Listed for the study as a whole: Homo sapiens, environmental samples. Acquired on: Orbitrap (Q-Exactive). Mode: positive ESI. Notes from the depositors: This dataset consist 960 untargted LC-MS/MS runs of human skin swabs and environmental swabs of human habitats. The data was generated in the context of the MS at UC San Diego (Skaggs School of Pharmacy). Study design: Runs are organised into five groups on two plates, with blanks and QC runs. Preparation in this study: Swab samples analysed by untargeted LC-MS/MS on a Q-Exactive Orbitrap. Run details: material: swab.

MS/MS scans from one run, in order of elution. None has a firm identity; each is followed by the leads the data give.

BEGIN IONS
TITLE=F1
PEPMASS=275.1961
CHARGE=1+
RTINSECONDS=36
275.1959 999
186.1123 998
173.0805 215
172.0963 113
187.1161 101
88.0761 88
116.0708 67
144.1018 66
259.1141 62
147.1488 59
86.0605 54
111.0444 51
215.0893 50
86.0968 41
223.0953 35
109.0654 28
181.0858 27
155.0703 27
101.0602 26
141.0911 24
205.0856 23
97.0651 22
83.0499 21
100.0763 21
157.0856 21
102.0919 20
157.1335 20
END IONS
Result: Candidate ion formulas, none certain: C13H27N2O4+ (score 0.60, explains 54%). The first would be C13H26N2O4 as [M+H]+. Under C13H27N2O4+: main product ions: 186.1123 C9H16NO3+, 173.0805 C8H13O4+, 172.0963 C8H14NO3+, 147.1488 C7H19N2O+, 144.1018 C7H14NO2+, 116.0708 C5H10NO2+, 111.0444 C6H7O2+, 88.0761 C4H10NO+, 86.0968 C5H12N+, 86.0605 C4H8NO+.

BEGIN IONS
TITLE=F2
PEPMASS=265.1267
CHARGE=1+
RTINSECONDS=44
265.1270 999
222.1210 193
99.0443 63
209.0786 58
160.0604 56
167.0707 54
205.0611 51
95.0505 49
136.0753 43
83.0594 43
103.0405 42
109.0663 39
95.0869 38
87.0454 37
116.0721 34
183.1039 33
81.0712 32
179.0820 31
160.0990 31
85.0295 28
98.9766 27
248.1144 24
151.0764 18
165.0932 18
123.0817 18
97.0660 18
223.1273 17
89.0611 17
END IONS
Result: Mass differences fit HNCO to 222.1210. By mass alone: 99.0443 C5H7O2+.

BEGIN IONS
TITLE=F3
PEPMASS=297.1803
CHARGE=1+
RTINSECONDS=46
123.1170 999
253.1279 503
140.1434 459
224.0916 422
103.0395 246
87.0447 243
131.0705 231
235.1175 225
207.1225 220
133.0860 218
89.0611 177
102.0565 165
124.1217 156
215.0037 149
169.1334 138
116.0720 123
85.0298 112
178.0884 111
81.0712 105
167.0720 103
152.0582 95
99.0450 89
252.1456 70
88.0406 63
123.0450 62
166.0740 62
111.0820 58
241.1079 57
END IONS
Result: By mass alone: 169.1334 C9H17N2O+, 140.1434 C9H18N+, 131.0705 C6H11O3+, 123.1170 C9H15+, 103.0395 C4H7O3+, 87.0447 C4H7O2+.
